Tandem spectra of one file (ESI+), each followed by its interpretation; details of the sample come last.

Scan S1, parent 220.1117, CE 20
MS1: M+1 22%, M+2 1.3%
mass_to_charge 115.055 | intensity 89.7 | id C9H7+ loss of C7H7N; mass_to_charge 116.061 | intensity 12.9; mass_to_charge 128.062 | intensity 100.0; mass_to_charge 142.046 | intensity 9.7; mass_to_charge 142.064 | intensity 15.4 | id C10H8N+ loss of C6H6; mass_to_charge 143.074 | intensity 91.0; mass_to_charge 152.063 | intensity 9.4; mass_to_charge 153.056 | intensity 18.7; mass_to_charge 178.078 | intensity 20.1; mass_to_charge 218.096 | intensity 17.5
Result: Tentatively N-Phenyl-1-naphthylamine, c1ccc(Nc2cccc3ccccc23)cc1 (C16H13N, [M+H]+). Likely class: Naphthalenes. (p = 0.55). Retention 71 s.
Possible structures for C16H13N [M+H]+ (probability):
0.55 N-Phenyl-1-naphthylamine, c1ccc(Nc2cccc3ccccc23)cc1
0.28 N-Phenyl-2-naphthylamine, c1ccc(Nc2ccc3ccccc3c2)cc1
0.04 C1=CC(=CNc2ccc3ccccc3c2)C=C1
0.13 other

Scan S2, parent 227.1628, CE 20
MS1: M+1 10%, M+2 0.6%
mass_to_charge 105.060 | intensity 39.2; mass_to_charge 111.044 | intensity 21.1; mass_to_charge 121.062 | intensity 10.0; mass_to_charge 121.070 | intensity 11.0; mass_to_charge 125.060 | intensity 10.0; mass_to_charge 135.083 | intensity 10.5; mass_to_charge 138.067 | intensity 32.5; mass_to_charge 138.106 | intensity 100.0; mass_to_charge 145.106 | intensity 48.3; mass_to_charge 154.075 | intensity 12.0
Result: Best ion formula, uncertain: C13H23O3+. This spectrum alone may not be enough to confirm it. Some main peaks are unassigned, so the spectrum may be mixed. Retention 55 s.

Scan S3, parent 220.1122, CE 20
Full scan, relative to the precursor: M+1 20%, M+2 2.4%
mass_to_charge 115.053 | intensity 58.8 | id C9H7+ loss of C7H7N; mass_to_charge 127.060 | intensity 19.0; mass_to_charge 128.062 | intensity 100.0; mass_to_charge 129.071 | intensity 15.7 | id C10H9+ loss of C6H5N; mass_to_charge 142.070 | intensity 17.2; mass_to_charge 143.076 | intensity 70.1; mass_to_charge 204.080 | intensity 12.5 | id C15H10N+ loss of CH4; mass_to_charge 217.092 | intensity 21.7; mass_to_charge 218.086 | intensity 15.0; mass_to_charge 218.100 | intensity 21.9
Result: Tentatively N-Phenyl-2-naphthylamine, c1ccc(Nc2ccc3ccccc3c2)cc1 (C16H13N, [M+H]+). A better scan would help confirm this. (p = 0.52). Retention 70 s.
Possible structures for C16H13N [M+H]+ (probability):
0.52 N-Phenyl-2-naphthylamine, c1ccc(Nc2ccc3ccccc3c2)cc1
0.34 N-Phenyl-1-naphthylamine, c1ccc(Nc2cccc3ccccc23)cc1
0.14 other

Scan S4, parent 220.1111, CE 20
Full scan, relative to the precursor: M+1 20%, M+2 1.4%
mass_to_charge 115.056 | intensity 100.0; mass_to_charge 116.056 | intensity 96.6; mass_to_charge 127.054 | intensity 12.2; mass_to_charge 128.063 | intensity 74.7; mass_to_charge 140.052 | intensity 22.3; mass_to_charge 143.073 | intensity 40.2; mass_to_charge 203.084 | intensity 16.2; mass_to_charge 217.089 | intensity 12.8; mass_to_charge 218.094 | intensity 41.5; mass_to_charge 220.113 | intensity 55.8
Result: Composition C16H14N+; not identified further. Retention 69 s.

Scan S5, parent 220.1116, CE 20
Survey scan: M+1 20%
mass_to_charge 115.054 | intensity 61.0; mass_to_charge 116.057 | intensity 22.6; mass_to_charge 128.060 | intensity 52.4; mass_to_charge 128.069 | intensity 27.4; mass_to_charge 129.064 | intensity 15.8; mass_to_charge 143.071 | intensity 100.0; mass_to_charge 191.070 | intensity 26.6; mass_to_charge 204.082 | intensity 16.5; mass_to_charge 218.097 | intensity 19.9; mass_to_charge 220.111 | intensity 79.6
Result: Composition C16H14N+; not identified further. A better scan would help confirm this. Some main peaks are unassigned, so the spectrum may be mixed. Retention 70 s.

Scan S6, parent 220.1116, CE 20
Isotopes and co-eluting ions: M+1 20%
mass_to_charge 115.054 | intensity 41.2 | id C9H7+ loss of C7H7N; mass_to_charge 115.058 | intensity 12.5; mass_to_charge 118.084 | intensity 10.0; mass_to_charge 128.062 | intensity 100.0; mass_to_charge 129.073 | intensity 17.0; mass_to_charge 142.063 | intensity 19.5; mass_to_charge 143.072 | intensity 86.5; mass_to_charge 144.074 | intensity 21.6; mass_to_charge 204.083 | intensity 15.6; mass_to_charge 218.092 | intensity 31.9
Result: Tentatively N-Phenyl-2-naphthylamine, c1ccc(Nc2ccc3ccccc3c2)cc1 (C16H13N, [M+H]+). A better scan would help confirm this. (p = 0.52). Retention 70 s.
Possible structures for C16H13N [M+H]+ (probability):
0.52 N-Phenyl-2-naphthylamine, c1ccc(Nc2ccc3ccccc3c2)cc1
0.35 N-Phenyl-1-naphthylamine, c1ccc(Nc2cccc3ccccc23)cc1
0.13 other

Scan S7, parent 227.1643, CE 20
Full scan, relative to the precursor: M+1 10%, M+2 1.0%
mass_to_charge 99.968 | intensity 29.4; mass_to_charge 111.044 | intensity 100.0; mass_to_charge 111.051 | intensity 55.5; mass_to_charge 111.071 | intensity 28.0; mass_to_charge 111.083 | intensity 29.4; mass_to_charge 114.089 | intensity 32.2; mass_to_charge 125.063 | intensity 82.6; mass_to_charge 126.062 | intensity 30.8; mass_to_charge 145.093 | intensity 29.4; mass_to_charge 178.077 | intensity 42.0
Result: Best ion formula, uncertain: C13H23O3+. This spectrum alone may not be enough to confirm it. Some main peaks are unassigned, so the spectrum may be mixed. Retention 53 s.

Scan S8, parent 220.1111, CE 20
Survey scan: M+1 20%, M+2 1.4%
mass_to_charge 115.054 | intensity 92.9 | id C9H7+ loss of C7H7N; mass_to_charge 116.061 | intensity 27.1; mass_to_charge 128.051 | intensity 100.0 | id C9H6N+ loss of C7H8; mass_to_charge 128.061 | intensity 69.1; mass_to_charge 143.072 | intensity 69.2; mass_to_charge 143.079 | intensity 65.9; mass_to_charge 144.076 | intensity 55.7; mass_to_charge 217.082 | intensity 32.9; mass_to_charge 218.078 | intensity 44.9; mass_to_charge 218.097 | intensity 27.3
Result: Tentatively N-Phenyl-2-naphthylamine, c1ccc(Nc2ccc3ccccc3c2)cc1 (C16H13N, [M+H]+). A better scan would help confirm this. (p = 0.52). Retention 69 s.
Possible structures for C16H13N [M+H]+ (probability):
0.52 N-Phenyl-2-naphthylamine, c1ccc(Nc2ccc3ccccc3c2)cc1
0.34 N-Phenyl-1-naphthylamine, c1ccc(Nc2cccc3ccccc23)cc1
0.14 other

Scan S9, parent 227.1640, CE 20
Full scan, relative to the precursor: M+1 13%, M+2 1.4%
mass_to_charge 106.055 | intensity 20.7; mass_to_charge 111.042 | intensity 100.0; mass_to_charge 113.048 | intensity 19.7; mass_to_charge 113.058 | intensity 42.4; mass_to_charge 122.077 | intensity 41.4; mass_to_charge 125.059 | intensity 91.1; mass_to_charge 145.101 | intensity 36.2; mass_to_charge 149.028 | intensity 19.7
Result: Best ion formula, uncertain: C13H23O3+. Some main peaks are unassigned, so the spectrum may be mixed. Retention 56 s.

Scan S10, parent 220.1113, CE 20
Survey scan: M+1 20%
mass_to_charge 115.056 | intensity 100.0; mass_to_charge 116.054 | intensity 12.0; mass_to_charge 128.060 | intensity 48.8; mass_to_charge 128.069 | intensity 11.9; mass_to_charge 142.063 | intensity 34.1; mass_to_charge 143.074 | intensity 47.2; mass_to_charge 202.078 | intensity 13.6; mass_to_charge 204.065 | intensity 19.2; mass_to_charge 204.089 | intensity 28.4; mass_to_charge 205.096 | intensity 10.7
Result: Composition C16H14N+; not identified further. Retention 71 s.

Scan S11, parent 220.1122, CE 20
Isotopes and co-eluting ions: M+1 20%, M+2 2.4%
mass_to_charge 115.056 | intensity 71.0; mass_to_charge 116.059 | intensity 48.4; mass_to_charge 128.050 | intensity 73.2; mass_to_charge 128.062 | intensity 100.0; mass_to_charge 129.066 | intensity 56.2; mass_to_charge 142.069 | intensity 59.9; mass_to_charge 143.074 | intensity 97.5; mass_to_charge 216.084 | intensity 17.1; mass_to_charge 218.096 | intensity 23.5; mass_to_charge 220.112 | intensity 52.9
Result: Composition C16H14N+; not identified further. A better scan would help confirm this. Retention 70 s.

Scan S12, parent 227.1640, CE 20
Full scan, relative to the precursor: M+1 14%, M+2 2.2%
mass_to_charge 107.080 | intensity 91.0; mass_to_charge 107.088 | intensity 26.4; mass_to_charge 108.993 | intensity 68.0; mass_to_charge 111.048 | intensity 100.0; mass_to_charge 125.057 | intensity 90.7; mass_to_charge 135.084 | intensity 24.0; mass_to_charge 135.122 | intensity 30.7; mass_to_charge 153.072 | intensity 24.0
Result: Best ion formula, uncertain: C13H23O3+. This spectrum alone may not be enough to confirm it. Some main peaks are unassigned, so the spectrum may be mixed. Retention 55 s.

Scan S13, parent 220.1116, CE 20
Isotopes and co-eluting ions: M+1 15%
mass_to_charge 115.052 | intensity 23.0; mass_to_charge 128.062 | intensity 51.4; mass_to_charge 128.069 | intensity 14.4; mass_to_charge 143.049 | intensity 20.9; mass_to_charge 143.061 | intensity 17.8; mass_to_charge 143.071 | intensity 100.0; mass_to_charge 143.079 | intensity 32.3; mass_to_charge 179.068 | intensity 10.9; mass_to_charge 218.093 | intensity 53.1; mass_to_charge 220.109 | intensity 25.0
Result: Composition C16H14N+; not identified further. Some main peaks are unassigned, so the spectrum may be mixed. Retention 72 s.

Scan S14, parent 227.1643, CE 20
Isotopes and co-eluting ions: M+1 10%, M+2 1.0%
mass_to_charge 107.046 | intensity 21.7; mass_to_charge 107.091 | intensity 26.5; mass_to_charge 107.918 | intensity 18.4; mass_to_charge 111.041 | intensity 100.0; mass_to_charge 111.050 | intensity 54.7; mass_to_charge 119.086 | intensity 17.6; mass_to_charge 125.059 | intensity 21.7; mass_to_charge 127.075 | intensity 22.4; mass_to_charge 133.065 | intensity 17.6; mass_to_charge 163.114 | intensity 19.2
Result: Best ion formula, uncertain: C13H23O3+. This spectrum alone may not be enough to confirm it. Some main peaks are unassigned, so the spectrum may be mixed. Retention 53 s.

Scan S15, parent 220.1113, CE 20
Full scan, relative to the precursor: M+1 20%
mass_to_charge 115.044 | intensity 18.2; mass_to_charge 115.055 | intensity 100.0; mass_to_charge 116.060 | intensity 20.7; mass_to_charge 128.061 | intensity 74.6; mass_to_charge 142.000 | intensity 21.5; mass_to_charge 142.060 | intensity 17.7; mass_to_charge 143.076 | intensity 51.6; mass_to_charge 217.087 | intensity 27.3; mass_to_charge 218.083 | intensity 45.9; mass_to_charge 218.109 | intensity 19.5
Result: Composition C16H14N+; not identified further. Retention 71 s.

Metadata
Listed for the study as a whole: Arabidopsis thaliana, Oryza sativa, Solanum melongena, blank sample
Mass spectrometer: Waters XEVO-G2QTOF
Title: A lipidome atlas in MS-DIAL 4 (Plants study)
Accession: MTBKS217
